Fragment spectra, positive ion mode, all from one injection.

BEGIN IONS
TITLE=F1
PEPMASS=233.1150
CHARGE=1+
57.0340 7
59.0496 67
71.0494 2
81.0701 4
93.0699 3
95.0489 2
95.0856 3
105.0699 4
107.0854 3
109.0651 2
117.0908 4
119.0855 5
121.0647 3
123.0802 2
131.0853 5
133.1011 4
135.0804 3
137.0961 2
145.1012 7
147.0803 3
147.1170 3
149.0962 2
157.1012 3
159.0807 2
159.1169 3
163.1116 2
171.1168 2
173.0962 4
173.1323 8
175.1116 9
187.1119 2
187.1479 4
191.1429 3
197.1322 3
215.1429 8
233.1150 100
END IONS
Ion C12H18NaO3+, likely [M+Na]+ of C12H18O3; structure open. This scan alone may not settle the call. Retention 202 s.
Peak assignments: 57.0340 C3H5O+; 59.0496 C3H7O+; 81.0701 C6H9+; 93.0699 C7H9+; 95.0856 C7H11+; 105.0699 C8H9+; 107.0854 C8H11+; 117.0908 C6H13O2+; 119.0855 C9H11+; 121.0647 C8H9O+; 131.0853 C10H11+; 133.1011 C10H13+; 135.0804 C9H11O+; 145.1012 C11H13+; 147.0803 C10H11O+; 147.1170 C11H15+; 157.1012 C12H13+; 159.1169 C12H15+; 173.0962 C12H13O+; 175.1116 C12H15O+; 233.1150 precursor

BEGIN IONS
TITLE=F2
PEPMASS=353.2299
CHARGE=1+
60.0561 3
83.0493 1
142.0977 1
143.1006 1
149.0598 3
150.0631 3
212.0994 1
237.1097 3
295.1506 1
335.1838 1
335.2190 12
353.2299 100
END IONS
Ion formula probably C18H34NaO5+. This scan alone may not settle the call. Retention 202 s.
Peak assignments: 83.0493 C5H7O+; 149.0598 C9H9O2+; 237.1097 C11H18NaO4+; 295.1506 C14H24NaO5+; 335.2190 C18H32NaO4+; 353.2299 precursor

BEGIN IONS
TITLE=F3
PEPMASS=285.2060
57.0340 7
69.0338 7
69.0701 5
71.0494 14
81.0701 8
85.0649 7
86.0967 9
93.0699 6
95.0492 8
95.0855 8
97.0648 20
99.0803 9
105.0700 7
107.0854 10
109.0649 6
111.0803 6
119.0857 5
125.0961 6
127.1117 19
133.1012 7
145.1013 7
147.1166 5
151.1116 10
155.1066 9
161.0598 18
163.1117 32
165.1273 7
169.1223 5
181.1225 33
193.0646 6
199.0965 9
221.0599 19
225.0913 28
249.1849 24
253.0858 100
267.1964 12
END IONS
Composition C16H29O4+; not identified further. Much of the strong signal is not assigned to this ion. Retention 203 s.

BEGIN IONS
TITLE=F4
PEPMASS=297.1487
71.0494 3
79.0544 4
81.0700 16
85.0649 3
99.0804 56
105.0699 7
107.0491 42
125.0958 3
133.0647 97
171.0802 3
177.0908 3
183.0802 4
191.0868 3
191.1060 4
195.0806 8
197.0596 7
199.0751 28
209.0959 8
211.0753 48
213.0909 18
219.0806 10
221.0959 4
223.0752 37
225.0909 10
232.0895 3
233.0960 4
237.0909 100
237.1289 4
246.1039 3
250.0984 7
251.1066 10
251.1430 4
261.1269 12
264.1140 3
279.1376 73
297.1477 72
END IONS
Probably not a sample metabolite as such: calcium adduct ion, CaC16H26ONa+. Retention 203 s.

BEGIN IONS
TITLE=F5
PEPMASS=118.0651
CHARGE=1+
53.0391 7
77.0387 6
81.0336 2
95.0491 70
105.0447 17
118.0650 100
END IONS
Ion formula probably C8H8N+. Retention 206 s.

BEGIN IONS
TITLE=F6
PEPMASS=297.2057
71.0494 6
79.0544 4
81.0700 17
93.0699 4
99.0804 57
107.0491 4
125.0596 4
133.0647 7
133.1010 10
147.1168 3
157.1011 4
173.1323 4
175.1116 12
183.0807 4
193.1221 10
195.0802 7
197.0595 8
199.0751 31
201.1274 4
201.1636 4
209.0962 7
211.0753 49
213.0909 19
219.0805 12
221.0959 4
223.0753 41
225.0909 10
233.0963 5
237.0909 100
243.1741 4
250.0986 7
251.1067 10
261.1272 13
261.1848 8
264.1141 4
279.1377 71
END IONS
Ion formula probably C17H29O4+. This scan alone may not settle the call. Much of the strong signal is not assigned to this ion. Retention 208 s.

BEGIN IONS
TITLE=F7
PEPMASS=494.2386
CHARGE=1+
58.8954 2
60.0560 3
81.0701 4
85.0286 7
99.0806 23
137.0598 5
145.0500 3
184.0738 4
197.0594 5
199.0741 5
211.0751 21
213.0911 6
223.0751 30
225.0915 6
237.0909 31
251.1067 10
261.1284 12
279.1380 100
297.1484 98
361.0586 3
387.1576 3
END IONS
Composition C25H36NO9+; not identified further. Retention 210 s.
Peak assignments: 85.0286 C4H5O2+; 99.0806 C6H11O+; 137.0598 C8H9O2+; 197.0594 C13H9O2+; 211.0751 C14H11O2+; 213.0911 C14H13O2+; 223.0751 C15H11O2+; 225.0915 C15H13O2+; 237.0909 C16H13O2+; 251.1067 C17H15O2+; 297.1484 C19H21O3+

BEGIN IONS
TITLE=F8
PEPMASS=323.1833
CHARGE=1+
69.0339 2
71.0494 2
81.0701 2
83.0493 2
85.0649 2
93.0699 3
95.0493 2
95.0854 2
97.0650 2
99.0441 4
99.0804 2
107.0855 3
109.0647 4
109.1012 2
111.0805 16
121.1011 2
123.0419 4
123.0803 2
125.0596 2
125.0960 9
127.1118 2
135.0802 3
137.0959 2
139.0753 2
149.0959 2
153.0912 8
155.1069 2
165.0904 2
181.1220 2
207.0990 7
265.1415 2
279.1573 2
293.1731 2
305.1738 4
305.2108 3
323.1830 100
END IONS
Neutral losses: H2O to 305.1738, CH2O to 293.1731. Low-mass fragments fit 155.1069 C9H15O2+, 153.0912 C9H13O2+, 149.0959 C10H13O+, 139.0753 C8H11O2+, 137.0959 C9H13O+, 135.0802 C9H11O+, 127.1118 C8H15O+, 125.0960 C8H13O+, 125.0596 C7H9O2+, 123.0803 C8H11O+, 121.1011 C9H13+, 111.0805 C7H11O+, 109.1012 C8H13+, 109.0647 C7H9O+, 107.0855 C8H11+, 99.0804 C6H11O+, 99.0441 C5H7O2+, 97.0650 C6H9O+, 95.0854 C7H11+, 95.0493 C6H7O+, 93.0699 C7H9+, 85.0649 C5H9O+, 83.0493 C5H7O+, 81.0701 C6H9+, 71.0494 C4H7O+, 69.0339 C4H5O+. Tentative formulas, best first: C16H28NaO5+, score 0.22. Retention 212 s.

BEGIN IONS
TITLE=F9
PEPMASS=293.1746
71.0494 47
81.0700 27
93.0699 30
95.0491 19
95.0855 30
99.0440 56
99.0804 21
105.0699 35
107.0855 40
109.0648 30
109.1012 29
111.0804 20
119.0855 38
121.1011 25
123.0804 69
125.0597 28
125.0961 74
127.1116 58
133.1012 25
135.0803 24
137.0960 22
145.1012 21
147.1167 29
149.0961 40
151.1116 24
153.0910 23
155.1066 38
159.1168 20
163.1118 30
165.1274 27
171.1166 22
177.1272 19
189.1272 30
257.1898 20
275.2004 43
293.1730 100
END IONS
Composition C17H25O4+; not identified further. This scan alone may not settle the call. Retention 214 s.
Peak assignments: 71.0494 C4H7O+; 81.0700 C6H9+; 93.0699 C7H9+; 95.0491 C6H7O+; 95.0855 C7H11+; 99.0440 C5H7O2+; 99.0804 C6H11O+; 105.0699 C8H9+; 107.0855 C8H11+; 109.0648 C7H9O+; 109.1012 C8H13+; 111.0804 C7H11O+; 119.0855 C9H11+; 121.1011 C9H13+; 123.0804 C8H11O+; 125.0597 C7H9O2+; 125.0961 C8H13O+; 127.1116 C8H15O+; 133.1012 C10H13+; 135.0803 C9H11O+; 137.0960 C9H13O+; 145.1012 C11H13+; 147.1167 C11H15+; 149.0961 C10H13O+; 151.1116 C10H15O+; 153.0910 C9H13O2+; 155.1066 C9H15O2+; 159.1168 C12H15+; 163.1118 C11H15O+; 165.1274 C11H17O+; 171.1166 C13H15+; 177.1272 C12H17O+; 189.1272 C13H17O+; 293.1730 precursor

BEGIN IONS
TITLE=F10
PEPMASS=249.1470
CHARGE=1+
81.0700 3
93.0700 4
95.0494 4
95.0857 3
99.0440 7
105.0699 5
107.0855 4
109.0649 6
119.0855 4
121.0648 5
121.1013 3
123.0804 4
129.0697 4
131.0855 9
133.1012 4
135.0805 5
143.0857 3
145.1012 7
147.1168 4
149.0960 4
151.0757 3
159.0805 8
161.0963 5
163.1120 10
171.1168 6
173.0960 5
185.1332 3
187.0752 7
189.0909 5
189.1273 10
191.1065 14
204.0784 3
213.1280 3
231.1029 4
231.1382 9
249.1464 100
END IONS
Low-mass fragments fit 171.1168 C13H15+, 163.1120 C11H15O+, 151.0757 C9H11O2+, 149.0960 C10H13O+, 147.1168 C11H15+, 145.1012 C11H13+, 143.0857 C11H11+, 135.0805 C9H11O+, 133.1012 C10H13+, 131.0855 C10H11+, 129.0697 C10H9+, 123.0804 C8H11O+, 121.1013 C9H13+, 121.0648 C8H9O+, 119.0855 C9H11+, 109.0649 C7H9O+, 107.0855 C8H11+, 105.0699 C8H9+, 99.0440 C5H7O2+, 95.0857 C7H11+, 95.0494 C6H7O+, 93.0700 C7H9+, 81.0700 C6H9+. Retention 216 s.

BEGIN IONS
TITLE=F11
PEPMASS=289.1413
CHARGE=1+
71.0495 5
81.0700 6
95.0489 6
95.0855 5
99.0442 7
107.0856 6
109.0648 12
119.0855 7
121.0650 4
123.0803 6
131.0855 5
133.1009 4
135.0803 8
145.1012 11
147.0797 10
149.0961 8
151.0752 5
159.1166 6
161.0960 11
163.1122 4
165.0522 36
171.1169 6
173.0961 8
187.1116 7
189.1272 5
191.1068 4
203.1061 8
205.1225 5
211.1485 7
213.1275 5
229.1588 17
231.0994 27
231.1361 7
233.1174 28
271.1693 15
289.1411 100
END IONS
Ion C15H22NaO4+, likely [M+Na]+ of C15H22O4; structure open. This scan alone may not settle the call. Retention 217 s.
Peak assignments: 71.0495 C4H7O+; 81.0700 C6H9+; 95.0489 C6H7O+; 95.0855 C7H11+; 99.0442 C5H7O2+; 107.0856 C8H11+; 109.0648 C7H9O+; 119.0855 C9H11+; 121.0650 C8H9O+; 123.0803 C8H11O+; 131.0855 C10H11+; 133.1009 C10H13+; 135.0803 C9H11O+; 145.1012 C11H13+; 147.0797 C10H11O+; 149.0961 C10H13O+; 151.0752 C9H11O2+; 159.1166 C12H15+; 161.0960 C11H13O+; 163.1122 C11H15O+; 165.0522 C7H10NaO3+; 171.1169 C13H15+; 173.0961 C12H13O+; 187.1116 C13H15O+; 189.1272 C13H17O+; 191.1068 C12H15O2+; 203.1061 C13H15O2+; 205.1225 C13H17O2+; 213.1275 C15H17O+; 231.0994 C12H16NaO3+; 231.1361 C13H20NaO2+; 233.1174 C14H17O3+; 289.1411 precursor

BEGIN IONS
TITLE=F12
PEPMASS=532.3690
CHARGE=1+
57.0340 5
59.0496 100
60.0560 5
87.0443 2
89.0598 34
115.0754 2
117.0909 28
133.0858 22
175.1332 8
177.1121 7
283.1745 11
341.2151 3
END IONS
Low-mass fragments fit 133.0858 C6H13O3+, 117.0909 C6H13O2+, 89.0598 C4H9O2+, 59.0496 C3H7O+. Commonly read as 133.0858 (polyethylene glycol unit), 89.0598 (polyethylene glycol unit), though other structures fit. Retention 218 s.

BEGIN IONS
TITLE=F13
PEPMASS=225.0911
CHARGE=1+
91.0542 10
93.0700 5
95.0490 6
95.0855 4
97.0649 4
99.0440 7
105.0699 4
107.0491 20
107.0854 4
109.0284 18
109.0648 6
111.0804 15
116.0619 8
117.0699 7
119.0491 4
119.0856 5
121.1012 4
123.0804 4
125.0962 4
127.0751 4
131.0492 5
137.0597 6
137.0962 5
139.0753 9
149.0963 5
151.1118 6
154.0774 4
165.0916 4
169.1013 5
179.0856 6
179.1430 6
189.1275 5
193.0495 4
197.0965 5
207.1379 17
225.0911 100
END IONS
Ion C15H13O2+, likely [M+H]+ of C15H12O2; structure open. Retention 219 s.

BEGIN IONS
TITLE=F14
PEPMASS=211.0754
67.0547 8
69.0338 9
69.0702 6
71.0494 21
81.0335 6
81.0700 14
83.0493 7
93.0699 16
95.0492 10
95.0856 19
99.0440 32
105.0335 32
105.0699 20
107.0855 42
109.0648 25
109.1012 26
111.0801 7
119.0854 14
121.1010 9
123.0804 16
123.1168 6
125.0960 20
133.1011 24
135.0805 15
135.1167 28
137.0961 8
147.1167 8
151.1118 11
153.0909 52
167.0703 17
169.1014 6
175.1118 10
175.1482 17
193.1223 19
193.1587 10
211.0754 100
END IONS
Ion C14H11O2+, likely [M+H]+ of C14H10O2; structure open. Retention 220 s.

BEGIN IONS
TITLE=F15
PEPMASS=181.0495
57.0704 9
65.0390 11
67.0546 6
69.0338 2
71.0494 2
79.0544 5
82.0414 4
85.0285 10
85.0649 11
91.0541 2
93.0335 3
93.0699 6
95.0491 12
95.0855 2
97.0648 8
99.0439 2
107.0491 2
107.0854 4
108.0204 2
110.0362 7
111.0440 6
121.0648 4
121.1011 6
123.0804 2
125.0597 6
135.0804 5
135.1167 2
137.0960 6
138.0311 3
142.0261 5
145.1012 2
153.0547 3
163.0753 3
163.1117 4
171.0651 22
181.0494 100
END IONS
Tentatively Syringic acid, COc1cc(C(=O)O)cc(OC)c1O (C9H10O5, [M+H-H2O]+). Retention 220 s.
Peak assignments: 65.0390 C5H5+; 67.0546 C5H7+; 69.0338 C4H5O+; 79.0544 C6H7+; 85.0285 C4H5O2+; 91.0541 C7H7+; 93.0335 C6H5O+; 93.0699 C7H9+; 95.0491 C6H7O+; 97.0648 C6H9O+; 99.0439 C5H7O2+; 107.0491 C7H7O+; 110.0362 C6H6O2+•; 111.0440 C6H7O2+; 125.0597 C7H9O2+; 138.0311 C7H6O3+•; 142.0261 C6H6O4+•; 153.0547 C8H9O3+; 181.0494 precursor
Possible structures for C9H10O5 [M+H-H2O]+ (probability): Syringic acid, COc1cc(C(=O)O)cc(OC)c1O, p=55%; 3-Hydroxy-4,5-dimethoxybenzoic acid, COc1cc(C(=O)O)cc(O)c1OC, p=5%; other, p=40%

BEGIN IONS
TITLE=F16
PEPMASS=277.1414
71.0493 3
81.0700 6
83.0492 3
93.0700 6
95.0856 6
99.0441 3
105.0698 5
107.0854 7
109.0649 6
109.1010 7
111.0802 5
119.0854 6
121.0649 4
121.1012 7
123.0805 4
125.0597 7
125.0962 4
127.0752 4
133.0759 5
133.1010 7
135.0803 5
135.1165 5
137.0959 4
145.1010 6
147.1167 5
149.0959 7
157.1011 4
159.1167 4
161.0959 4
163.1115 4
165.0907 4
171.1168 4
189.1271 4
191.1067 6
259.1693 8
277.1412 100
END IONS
Ion formula probably C14H22NaO4+. Another ion of the same compound would help confirm this. Retention 220 s.
Peak assignments: 71.0493 C4H7O+; 81.0700 C6H9+; 83.0492 C5H7O+; 93.0700 C7H9+; 95.0856 C7H11+; 99.0441 C5H7O2+; 105.0698 C8H9+; 107.0854 C8H11+; 109.0649 C7H9O+; 109.1010 C8H13+; 111.0802 C7H11O+; 119.0854 C9H11+; 121.0649 C8H9O+; 121.1012 C9H13+; 123.0805 C8H11O+; 125.0597 C7H9O2+; 125.0962 C8H13O+; 127.0752 C7H11O2+; 133.1010 C10H13+; 135.0803 C9H11O+; 135.1165 C10H15+; 137.0959 C9H13O+; 145.1010 C11H13+; 147.1167 C11H15+; 149.0959 C10H13O+; 157.1011 C12H13+; 159.1167 C12H15+; 161.0959 C11H13O+; 163.1115 C11H15O+; 165.0907 C10H13O2+; 171.1168 C13H15+; 189.1271 C13H17O+; 191.1067 C12H15O2+; 277.1412 precursor

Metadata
Source given for the study: environmental samples
MS platform: Q Exactive
Study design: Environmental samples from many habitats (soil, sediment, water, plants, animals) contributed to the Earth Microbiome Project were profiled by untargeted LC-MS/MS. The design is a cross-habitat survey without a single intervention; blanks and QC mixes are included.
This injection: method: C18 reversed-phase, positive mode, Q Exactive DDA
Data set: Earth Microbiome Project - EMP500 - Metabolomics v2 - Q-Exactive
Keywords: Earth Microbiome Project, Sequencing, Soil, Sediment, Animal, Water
